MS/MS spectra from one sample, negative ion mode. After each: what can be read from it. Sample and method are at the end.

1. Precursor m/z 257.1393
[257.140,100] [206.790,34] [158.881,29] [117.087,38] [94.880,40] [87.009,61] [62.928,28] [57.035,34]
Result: Ion formula C13H21O5-; adduct and structure open. A better scan would help confirm this. The spectrum may be mixed. Observed at 1212 s. CE 30.

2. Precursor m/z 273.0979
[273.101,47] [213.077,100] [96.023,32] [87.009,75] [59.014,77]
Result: Best ion formula, uncertain: C12H17O7-. (p = 0.84) The spectrum may be mixed. Observed at 1212 s. CE 30.
Fragment ions: 213.077: C10H13O5- (C2H4O2 lost); 87.009: C3H3O3-; 59.014: C2H3O2-

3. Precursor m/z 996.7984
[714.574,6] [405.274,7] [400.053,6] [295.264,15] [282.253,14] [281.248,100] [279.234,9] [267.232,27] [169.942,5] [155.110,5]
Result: Ion C58H111NO9P-, likely [M-H]- of C58H112NO9P; structure open. Class: Glycerophospholipids. A better scan would help confirm this. (p = 0.74) The spectrum may be mixed. Observed at 1212 s. CE 30.
Fragment ions: 295.264: C19H35O2-; 281.248: C18H33O2-; 267.232: C17H31O2-
Chance of each structure for C58H112NO9P [M-H]-: CCCCCCC=CCCCCCCCCCC(=O)OCC(COP(=O)(O)OCCNC(=O)CCCCCCCCCCCCCCCCC)OC(=O)CCCCCCCCCCCCCCCC 16%; CCCCCCCCC=CCCCCCCCC(=O)OC(COC(=O)CCCCCCCCCCCCCCCC)COP(=O)(O)OCCNC(=O)CCCCCCCCCCCCCCCCC 12%; something else 72%

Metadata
Instrument: Thermo Orbitrap ID-X Tribrid
Sample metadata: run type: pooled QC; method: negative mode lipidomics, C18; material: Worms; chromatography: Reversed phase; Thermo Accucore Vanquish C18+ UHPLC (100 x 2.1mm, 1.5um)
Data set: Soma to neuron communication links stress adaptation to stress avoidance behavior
